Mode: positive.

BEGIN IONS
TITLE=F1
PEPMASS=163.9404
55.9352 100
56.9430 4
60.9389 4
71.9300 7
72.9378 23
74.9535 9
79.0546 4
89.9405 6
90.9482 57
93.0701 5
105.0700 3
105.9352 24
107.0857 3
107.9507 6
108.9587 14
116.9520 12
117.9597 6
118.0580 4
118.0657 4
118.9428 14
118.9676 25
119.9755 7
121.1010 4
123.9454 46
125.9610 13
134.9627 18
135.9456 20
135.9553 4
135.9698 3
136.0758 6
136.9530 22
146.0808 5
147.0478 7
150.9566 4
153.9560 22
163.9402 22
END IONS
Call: Reads as inorganic or metal-containing ion. Retention 2.7 min.

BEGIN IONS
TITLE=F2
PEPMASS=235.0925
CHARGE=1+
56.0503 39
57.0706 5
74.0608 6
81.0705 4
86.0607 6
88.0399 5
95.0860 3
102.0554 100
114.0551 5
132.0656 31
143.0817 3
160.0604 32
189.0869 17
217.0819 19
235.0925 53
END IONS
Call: Likely Ethylenediaminetriacetic acid, O=C(O)CNCCN(CC(=O)O)CC(=O)O (C8H14N2O6, [M+H]+). Retention 2.7 min.
Assigned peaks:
  56.0503 C3H6N+
  57.0706 C4H9+
  74.0608 C3H8NO+
  81.0705 C6H9+
  86.0607 C4H8NO+
  88.0399 C3H6NO2+
  102.0554 C4H8NO2+
  114.0551 C5H8NO2+
  132.0656 C5H10NO3+
  160.0604 C6H10NO4+ (C2H5NO2 lost)
  189.0869 C7H13N2O4+ (CH2O2 lost)
  217.0819 C8H13N2O5+ (H2O lost)
  235.0925 precursor
Chance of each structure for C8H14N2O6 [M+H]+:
  Ethylenediaminetriacetic acid, O=C(O)CNCCN(CC(=O)O)CC(=O)O, p=0.70
  not listed, p=0.30

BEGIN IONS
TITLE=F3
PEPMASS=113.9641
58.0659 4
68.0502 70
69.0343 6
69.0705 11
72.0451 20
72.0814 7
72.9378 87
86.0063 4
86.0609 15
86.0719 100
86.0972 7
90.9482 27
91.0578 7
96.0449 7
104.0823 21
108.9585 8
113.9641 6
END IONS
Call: Likely iron adduct ion: FeC2H4NO+. Retention 2.8 min.

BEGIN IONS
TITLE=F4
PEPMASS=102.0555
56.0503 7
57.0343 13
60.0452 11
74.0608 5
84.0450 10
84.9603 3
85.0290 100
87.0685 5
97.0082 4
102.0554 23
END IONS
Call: Likely formula C4H7NO2 ([M+H]+, ion C4H8NO2+). Retention 2.8 min.
Assigned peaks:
  56.0503 C3H6N+ (CH2O2 lost)
  57.0343 C3H5O+ (CH3NO lost)
  60.0452 C2H6NO+ (C2H2O lost)
  74.0608 C3H8NO+ (CO lost)
  84.0450 C4H6NO+ (H2O lost)
  85.0290 C4H5O2+ (NH3 lost)
  102.0554 precursor
Chance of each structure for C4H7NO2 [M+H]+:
  Acetoacetamide, CC(=O)CC(N)=O, p=0.26
  not listed, p=0.74

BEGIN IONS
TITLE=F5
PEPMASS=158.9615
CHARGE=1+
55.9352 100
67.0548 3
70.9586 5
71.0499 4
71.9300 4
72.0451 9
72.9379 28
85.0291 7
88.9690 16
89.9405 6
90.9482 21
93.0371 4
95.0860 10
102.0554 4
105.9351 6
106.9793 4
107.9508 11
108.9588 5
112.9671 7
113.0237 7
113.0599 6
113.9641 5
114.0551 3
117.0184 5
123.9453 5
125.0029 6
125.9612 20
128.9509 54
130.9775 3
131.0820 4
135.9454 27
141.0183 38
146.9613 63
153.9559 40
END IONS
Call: Reads as inorganic or metal-containing ion. Retention 2.8 min.

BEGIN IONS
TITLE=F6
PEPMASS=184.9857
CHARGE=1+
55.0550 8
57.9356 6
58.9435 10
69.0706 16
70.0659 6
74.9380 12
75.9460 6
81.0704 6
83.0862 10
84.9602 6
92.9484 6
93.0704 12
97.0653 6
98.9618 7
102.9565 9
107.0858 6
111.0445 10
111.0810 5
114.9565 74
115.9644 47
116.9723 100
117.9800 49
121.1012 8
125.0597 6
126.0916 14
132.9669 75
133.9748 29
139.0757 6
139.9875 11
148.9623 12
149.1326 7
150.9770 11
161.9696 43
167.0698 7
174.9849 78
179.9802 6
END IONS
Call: Reads as inorganic or metal-containing ion. Retention 2.8 min.

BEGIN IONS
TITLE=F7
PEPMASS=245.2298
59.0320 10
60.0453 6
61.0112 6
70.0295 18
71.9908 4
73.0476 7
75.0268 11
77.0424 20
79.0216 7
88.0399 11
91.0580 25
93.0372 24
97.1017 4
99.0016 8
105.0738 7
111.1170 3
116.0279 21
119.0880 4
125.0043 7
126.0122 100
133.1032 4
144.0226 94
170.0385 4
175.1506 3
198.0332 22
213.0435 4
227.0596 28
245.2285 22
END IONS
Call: Unknown. Retention 2.8 min.

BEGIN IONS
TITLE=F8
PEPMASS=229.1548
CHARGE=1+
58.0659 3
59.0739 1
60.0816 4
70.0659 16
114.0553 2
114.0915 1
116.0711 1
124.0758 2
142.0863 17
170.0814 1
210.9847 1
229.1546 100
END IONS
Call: Likely Tmap, CC(C(=O)N1CCCC1C(=O)[O-])[N+](C)(C)C (C11H21N2O3, [M]+). Retention 2.8 min.
Assigned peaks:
  58.0659 C3H8N+
  60.0816 C3H10N+ protonated trimethylamine
  70.0659 C4H8N+ pyrrolinium (proline/pyrrolidine immonium)
  114.0553 C5H8NO2+
  124.0758 C7H10NO+
  142.0863 C7H12NO2+ (C4H9NO lost)
  170.0814 C8H12NO3+ (C3H9N lost)
  229.1546 precursor
Chance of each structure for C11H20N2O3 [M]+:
  Tmap, CC(C(=O)N1CCCC1C(=O)[O-])[N+](C)(C)C, p=0.70
  not listed, p=0.30

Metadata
Sample origin: Homo sapiens
Study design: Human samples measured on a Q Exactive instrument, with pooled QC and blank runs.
Method: Q Exactive
Data set: data grenoble-08-06-2020-blabla
